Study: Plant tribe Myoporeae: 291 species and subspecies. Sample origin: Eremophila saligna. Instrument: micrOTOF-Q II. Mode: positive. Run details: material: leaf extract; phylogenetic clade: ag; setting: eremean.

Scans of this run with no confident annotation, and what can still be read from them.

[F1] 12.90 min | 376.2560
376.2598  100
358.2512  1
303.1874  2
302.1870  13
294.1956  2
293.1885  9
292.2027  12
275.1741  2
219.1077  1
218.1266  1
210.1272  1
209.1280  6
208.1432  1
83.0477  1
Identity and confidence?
Tentative composition C21H34N3O3+.
Annotated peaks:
208.1432: C11H18N3O+
209.1280: C11H17N2O2+
218.1266: C12H16N3O+
275.1741: C16H23N2O2+
294.1956: C19H24N3+ (C2H10O3 lost)
302.1870: C17H24N3O2+ (C4H10O lost)
358.2512: C21H32N3O2+ (H2O lost)
376.2598: C21H34N3O3+ precursor
Possible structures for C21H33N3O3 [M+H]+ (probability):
43% CC(C)(C)C(=O)Nc1cc(NC(=O)C(C)(C)C)cc(NC(=O)C(C)(C)C)c1
4% CC(C)CC(=O)Nc1cc(NC(=O)C(C)(C)C)cc(NC(=O)C(C)(C)C)c1
53% not listed

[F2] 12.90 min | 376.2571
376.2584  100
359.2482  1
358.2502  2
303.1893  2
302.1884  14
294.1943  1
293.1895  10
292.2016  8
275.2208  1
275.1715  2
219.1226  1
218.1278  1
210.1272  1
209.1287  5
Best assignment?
[M+H]+ of C21H33N3O3; best candidate, uncertain: CC(C)(C)C(=O)Nc1cc(NC(=O)C(C)(C)C)cc(NC(=O)C(C)(C)C)c1. Likely class: Benzene and substituted derivatives. This scan alone may not settle the call.
Annotated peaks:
209.1287: C11H17N2O2+
218.1278: C12H16N3O+
292.2016: C16H26N3O2+ (C5H8O lost)
302.1884: C17H24N3O2+ (C4H10O lost)
358.2502: C21H32N3O2+ (H2O lost)
376.2584: C21H34N3O3+ precursor
Possible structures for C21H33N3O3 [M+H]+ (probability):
65% CC(C)(C)C(=O)Nc1cc(NC(=O)C(C)(C)C)cc(NC(=O)C(C)(C)C)c1
35% not listed

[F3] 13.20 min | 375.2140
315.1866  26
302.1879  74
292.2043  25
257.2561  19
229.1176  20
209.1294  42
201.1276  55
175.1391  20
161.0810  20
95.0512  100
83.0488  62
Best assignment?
Tentative composition C22H31O5+. May be an in-source fragment.
Annotated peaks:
83.0488: C5H7O+
161.0810: C7H13O4+
201.1276: C14H17O+

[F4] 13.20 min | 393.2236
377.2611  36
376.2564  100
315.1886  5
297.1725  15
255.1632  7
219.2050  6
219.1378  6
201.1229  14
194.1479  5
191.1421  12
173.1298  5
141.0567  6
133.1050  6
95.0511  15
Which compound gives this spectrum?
The ion is C22H33O6+. This scan alone may not settle the call. Some main peaks are unassigned, so the spectrum may be mixed.

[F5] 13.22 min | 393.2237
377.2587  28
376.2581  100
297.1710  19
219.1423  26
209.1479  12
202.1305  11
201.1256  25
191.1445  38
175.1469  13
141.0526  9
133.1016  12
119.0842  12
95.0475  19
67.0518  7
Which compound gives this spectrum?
C22H33O6+; most likely C22H32O6 as [M+H]+. No structure assigned. Some main peaks are unassigned, so the spectrum may be mixed.

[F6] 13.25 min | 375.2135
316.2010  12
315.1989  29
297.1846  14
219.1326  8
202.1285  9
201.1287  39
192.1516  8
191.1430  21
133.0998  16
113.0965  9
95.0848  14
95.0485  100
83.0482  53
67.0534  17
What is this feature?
Tentative composition C22H31O5+.
Annotated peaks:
67.0534: C5H7+
83.0482: C5H7O+
95.0485: C6H7O+
95.0848: C7H11+
113.0965: C7H13O+
133.0998: C10H13+
191.1430: C13H19O+
201.1287: C14H17O+
297.1846: C20H25O2+ (C2H6O3 lost)

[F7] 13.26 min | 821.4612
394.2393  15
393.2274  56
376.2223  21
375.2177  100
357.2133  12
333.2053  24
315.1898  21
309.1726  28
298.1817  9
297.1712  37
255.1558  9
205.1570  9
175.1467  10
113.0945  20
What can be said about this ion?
Tentative composition C44H69O14+.
Annotated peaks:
113.0945: C7H13O+
175.1467: C13H19+
205.1570: C14H21O+
255.1558: C14H23O4+
297.1712: C16H25O5+
309.1726: C17H25O5+
333.2053: C20H29O4+
357.2133: C15H33O9+
375.2177: C22H31O5+
393.2274: C22H33O6+

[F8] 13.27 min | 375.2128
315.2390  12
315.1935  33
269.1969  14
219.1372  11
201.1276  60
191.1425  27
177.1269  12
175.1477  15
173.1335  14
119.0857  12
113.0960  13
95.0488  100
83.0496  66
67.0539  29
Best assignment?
Tentatively Forskolin, C=CC1(C)CC(=O)C2(O)C(C)(O1)C(OC(C)=O)C(O)C1C(C)(C)CCC(O)C12C or a related isomer (C22H34O7, [M+H-2H2O]+). Likely class: Prenol lipids.
Annotated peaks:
67.0539: C5H7+
83.0496: C5H7O+
95.0488: C6H7O+
113.0960: C7H13O+
119.0857: C9H11+
173.1335: C13H17+
175.1477: C13H19+
177.1269: C12H17O+
191.1425: C13H19O+
201.1276: C14H17O+
219.1372: C14H19O2+
315.1935: C20H27O3+ (C2H4O2 lost)
Possible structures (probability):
36% Forskolin, C=CC1(C)CC(=O)C2(O)C(C)(O1)C(OC(C)=O)C(O)C1C(C)(C)CCC(O)C12C as [M+H-2H2O]+
14% C=CC1(C)CC(=O)C2(O)C(C)(O1)C(OC(C)=O)C=C1C(C)(C)CCC(O)C12C as [M+H-H2O]+
11% Isoforskolin, C=CC1(C)CC(=O)C2(O)C(C)(O1)C(O)C(OC(C)=O)C1C(C)(C)CCC(O)C12C as [M+H-2H2O]+
39% not listed

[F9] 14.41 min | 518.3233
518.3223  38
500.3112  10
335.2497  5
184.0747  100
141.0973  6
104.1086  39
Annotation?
C26H49NO7P+; most likely C26H48NO7P as [M+H]+. No structure assigned. Likely class: Glycerophospholipids.
Annotated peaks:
104.1086: C5H14NO+
500.3112: C26H47NO6P+ (H2O lost)
518.3223: C26H49NO7P+ precursor

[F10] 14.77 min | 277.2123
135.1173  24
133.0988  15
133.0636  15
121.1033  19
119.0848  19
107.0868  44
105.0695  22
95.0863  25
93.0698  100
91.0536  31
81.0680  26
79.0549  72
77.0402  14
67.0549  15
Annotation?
Tentative composition C16H30NaO2+. This scan alone may not settle the call.
Annotated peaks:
67.0549: C5H7+
77.0402: C6H5+
79.0549: C6H7+
93.0698: C7H9+
95.0863: C7H11+
105.0695: C8H9+
107.0868: C8H11+
135.1173: C10H15+

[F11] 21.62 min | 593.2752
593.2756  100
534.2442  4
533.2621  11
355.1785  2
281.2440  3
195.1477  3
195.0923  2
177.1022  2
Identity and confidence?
Tentative composition C32H42NaO9+. This scan alone may not settle the call.

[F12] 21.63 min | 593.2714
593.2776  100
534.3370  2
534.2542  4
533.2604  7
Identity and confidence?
Tentative composition C32H42NaO9+. This scan alone may not settle the call.

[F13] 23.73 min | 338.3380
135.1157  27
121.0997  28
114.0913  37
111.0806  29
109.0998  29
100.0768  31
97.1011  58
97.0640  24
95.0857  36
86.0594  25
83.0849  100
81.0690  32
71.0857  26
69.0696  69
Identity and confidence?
Tentative composition C22H44NO+.
Annotated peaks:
69.0696: C5H9+
71.0857: C5H11+
81.0690: C6H9+
83.0849: C6H11+
86.0594: C4H8NO+
95.0857: C7H11+
97.0640: C6H9O+
97.1011: C7H13+
100.0768: C5H10NO+
109.0998: C8H13+
111.0806: C7H11O+
114.0913: C6H12NO+
121.0997: C9H13+
135.1157: C10H15+

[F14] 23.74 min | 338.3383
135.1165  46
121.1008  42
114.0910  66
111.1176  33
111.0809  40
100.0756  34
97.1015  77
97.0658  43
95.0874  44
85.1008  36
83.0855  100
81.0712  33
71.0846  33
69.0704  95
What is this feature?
Tentative composition C22H44NO+.
Annotated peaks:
69.0704: C5H9+
71.0846: C5H11+
81.0712: C6H9+
83.0855: C6H11+
85.1008: C6H13+
97.0658: C6H9O+
97.1015: C7H13+
100.0756: C5H10NO+
111.0809: C7H11O+
111.1176: C8H15+
114.0910: C6H12NO+
121.1008: C9H13+
135.1165: C10H15+

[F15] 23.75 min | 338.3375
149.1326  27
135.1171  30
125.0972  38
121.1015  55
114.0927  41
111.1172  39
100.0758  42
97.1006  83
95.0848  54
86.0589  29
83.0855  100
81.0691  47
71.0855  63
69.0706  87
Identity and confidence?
Tentative composition C22H44NO+.
Annotated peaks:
69.0706: C5H9+
71.0855: C5H11+
81.0691: C6H9+
83.0855: C6H11+
86.0589: C4H8NO+
95.0848: C7H11+
97.1006: C7H13+
100.0758: C5H10NO+
111.1172: C8H15+
114.0927: C6H12NO+
121.1015: C9H13+
125.0972: C8H13O+
135.1171: C10H15+
149.1326: C11H17+

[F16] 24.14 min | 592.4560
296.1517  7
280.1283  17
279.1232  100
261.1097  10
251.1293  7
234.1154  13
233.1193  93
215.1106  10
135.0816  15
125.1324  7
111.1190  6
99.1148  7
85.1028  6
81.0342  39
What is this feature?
Tentative composition C35H62NO6+.
Annotated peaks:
81.0342: C5H5O+
85.1028: C6H13+
99.1148: C7H15+
125.1324: C9H17+
135.0816: C9H11O+
251.1293: C14H19O4+
261.1097: C15H17O4+
279.1232: C15H19O5+
296.1517: C15H22NO5+

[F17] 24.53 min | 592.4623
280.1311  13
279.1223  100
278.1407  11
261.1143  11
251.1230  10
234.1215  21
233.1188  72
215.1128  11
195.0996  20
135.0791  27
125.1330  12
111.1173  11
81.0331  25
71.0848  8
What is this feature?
Tentative composition C35H62NO6+.
Annotated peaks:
71.0848: C5H11+
81.0331: C5H5O+
111.1173: C8H15+
125.1330: C9H17+
135.0791: C9H11O+
195.0996: C11H15O3+
233.1188: C14H17O3+
278.1407: C15H20NO4+
279.1223: C15H19O5+
280.1311: C18H18NO2+

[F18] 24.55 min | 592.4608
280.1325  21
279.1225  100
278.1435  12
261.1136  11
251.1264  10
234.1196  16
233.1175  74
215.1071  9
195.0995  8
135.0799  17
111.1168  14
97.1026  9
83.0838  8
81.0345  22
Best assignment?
Tentative composition C35H62NO6+.
Annotated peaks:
81.0345: C5H5O+
83.0838: C6H11+
97.1026: C7H13+
111.1168: C8H15+
135.0799: C9H11O+
195.0995: C11H15O3+
215.1071: C14H15O2+
233.1175: C14H17O3+
251.1264: C14H19O4+
261.1136: C15H17O4+
279.1225: C15H19O5+
280.1325: C18H18NO2+

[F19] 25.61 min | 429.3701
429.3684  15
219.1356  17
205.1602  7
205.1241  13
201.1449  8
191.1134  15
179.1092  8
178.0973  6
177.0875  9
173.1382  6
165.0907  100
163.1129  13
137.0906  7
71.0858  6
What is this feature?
The ion is C29H49O2+. Likely class: Prenol lipids. This scan alone may not settle the call.
Annotated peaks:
71.0858: C5H11+
163.1129: C11H15O+
165.0907: C10H13O2+
205.1241: C13H17O2+
205.1602: C14H21O+
219.1356: C14H19O2+
429.3684: C29H49O2+ precursor
Possible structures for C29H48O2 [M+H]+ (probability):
23% Cc1c(C)c2c(c(C)c1O)CCC(C)(C=CCC(C)CCCC(C)CCCC(C)C)O2
77% not listed

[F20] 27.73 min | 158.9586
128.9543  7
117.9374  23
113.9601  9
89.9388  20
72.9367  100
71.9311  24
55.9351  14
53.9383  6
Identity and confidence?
Reads as inorganic or metal-containing ion.

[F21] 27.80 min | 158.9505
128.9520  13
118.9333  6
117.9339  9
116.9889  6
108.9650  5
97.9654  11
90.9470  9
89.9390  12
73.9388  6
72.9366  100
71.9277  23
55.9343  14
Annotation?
Reads as inorganic or metal-containing ion.

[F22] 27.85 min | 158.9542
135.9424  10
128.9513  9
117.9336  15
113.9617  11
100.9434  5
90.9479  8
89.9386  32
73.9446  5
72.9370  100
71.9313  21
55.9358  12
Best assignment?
Reads as inorganic or metal-containing ion.

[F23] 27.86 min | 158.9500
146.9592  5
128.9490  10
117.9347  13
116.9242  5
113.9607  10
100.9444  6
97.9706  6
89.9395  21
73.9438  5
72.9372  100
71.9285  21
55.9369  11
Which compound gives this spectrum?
Reads as inorganic or metal-containing ion.
